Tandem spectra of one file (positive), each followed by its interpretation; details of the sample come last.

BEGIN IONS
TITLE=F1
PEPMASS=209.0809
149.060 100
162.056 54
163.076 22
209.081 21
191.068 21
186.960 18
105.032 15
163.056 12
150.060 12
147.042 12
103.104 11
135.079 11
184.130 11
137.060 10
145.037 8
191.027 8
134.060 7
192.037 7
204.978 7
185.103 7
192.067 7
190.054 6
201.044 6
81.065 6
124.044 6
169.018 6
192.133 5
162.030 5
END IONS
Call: C11H13O4+; most likely C11H12O4 as [M+H]+. No structure assigned. Eluted at 1.9 min.

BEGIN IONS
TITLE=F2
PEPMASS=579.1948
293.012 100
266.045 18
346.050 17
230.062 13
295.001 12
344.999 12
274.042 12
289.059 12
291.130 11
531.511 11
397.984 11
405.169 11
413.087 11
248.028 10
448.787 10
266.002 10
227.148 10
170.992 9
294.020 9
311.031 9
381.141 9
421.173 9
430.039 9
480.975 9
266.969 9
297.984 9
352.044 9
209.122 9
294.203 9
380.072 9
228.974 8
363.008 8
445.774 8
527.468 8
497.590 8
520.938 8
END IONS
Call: No confident match or formula. Eluted at 2.3 min.

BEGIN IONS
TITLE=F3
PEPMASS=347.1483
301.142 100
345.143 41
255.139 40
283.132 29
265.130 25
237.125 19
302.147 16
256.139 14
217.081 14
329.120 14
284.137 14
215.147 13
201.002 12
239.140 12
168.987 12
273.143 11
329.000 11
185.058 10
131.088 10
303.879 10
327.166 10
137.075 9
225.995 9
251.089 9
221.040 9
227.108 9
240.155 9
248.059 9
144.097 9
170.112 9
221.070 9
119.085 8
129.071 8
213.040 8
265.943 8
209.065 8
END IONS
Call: C19H23O6+; most likely C19H22O6 as [M+H]+. No structure assigned. Much of the strong signal is not assigned to this ion. Eluted at 2.7 min.

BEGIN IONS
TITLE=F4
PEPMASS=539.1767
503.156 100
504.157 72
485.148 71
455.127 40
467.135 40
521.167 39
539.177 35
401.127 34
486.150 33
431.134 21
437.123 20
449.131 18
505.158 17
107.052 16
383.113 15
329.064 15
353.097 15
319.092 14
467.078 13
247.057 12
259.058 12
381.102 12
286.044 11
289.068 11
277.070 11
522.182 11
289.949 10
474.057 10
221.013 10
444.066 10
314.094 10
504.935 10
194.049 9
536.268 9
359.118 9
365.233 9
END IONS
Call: Mass differences fit H2O to 521.167, 2 H2O to 503.156. Eluted at 3.3 min.

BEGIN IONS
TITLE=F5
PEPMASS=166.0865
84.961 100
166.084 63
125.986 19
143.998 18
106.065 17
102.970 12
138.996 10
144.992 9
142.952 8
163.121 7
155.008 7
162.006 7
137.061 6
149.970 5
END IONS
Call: Mass differences fit C2H4O2 to 106.065. By mass alone: 137.061 C8H9O2+, 106.065 C7H8N+. Eluted at 3.5 min.

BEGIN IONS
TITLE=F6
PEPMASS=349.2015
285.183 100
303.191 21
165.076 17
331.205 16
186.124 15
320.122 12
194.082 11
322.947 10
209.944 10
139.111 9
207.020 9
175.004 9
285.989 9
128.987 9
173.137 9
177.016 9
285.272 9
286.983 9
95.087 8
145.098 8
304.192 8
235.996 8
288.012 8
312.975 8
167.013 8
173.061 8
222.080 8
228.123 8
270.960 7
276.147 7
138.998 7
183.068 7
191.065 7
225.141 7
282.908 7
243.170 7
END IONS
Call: C20H29O5+; most likely C20H28O5 as [M+H]+. No structure assigned. Eluted at 3.7 min.

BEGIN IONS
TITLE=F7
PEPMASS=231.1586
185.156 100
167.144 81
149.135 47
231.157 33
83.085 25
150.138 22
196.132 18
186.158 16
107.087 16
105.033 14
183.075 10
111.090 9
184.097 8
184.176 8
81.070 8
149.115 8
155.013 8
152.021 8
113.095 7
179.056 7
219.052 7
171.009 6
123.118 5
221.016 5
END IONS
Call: C12H23O4+; most likely C12H22O4 as [M+H]+. No structure assigned. Eluted at 4.1 min.

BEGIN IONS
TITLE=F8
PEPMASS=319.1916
301.180 100 C19H25O3+ loss of H2O
255.178 17
121.105 13
273.180 12
227.180 12 C17H23+ loss of C2H4O4
267.111 10
283.174 8
319.195 8
161.097 8 C11H13O+
302.182 8
303.033 7
95.087 7 C7H11+
231.058 7
223.105 6
250.931 6
232.894 6
317.194 6
133.100 6 C10H13+
240.183 6
93.069 6 C7H9+
217.043 6
238.165 6
179.065 5
279.128 5
298.114 5
175.150 5
239.872 5
242.145 5
254.074 5
303.974 5
121.091 5
158.061 5
231.798 5
274.180 5
279.007 5
145.100 4
END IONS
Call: C19H27O4+; most likely C19H26O4 as [M+H]+. No structure assigned. Eluted at 4.2 min.

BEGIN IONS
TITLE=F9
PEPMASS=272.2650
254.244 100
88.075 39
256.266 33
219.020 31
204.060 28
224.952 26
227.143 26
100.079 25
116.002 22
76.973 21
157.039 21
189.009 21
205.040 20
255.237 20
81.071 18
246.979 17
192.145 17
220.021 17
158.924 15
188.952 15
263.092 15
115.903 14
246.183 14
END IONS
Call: No confident match or formula. Eluted at 4.8 min.

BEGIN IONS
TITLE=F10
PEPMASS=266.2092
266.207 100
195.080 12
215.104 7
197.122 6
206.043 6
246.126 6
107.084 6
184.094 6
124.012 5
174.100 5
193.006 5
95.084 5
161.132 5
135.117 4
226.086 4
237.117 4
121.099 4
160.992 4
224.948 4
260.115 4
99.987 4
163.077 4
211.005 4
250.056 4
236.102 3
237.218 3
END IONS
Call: The ion is C14H29NNaO2+. This ion alone may not settle the call. Eluted at 5.2 min.

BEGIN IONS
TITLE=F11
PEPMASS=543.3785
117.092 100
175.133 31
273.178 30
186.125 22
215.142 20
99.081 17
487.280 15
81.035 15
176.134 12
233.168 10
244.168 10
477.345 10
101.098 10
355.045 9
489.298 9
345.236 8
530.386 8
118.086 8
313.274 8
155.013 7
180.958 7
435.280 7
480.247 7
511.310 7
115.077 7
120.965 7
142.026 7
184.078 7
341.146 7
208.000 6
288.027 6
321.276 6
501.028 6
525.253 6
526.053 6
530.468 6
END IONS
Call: By mass alone: 118.086 C5H12NO2+, 117.092 C6H13O2+, 81.035 C5H5O+. Eluted at 6.9 min.

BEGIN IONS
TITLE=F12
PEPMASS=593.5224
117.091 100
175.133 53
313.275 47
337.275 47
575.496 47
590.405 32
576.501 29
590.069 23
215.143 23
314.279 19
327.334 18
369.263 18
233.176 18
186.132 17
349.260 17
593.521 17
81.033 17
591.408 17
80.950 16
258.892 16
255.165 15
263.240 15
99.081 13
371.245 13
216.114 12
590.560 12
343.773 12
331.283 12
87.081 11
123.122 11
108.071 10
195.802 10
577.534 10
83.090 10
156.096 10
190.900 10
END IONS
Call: By mass alone: 99.081 C6H11O+, 87.081 C5H11O+. Eluted at 9.0 min.

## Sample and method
Organism: Homo sapiens
Mass spectrometer: impact
Method: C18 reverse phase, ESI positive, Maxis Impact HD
Extract: ethanol-water (9:1)
Clinical group: healthy
Material: feces
Time: day 24
Project: Malawi Legume Study
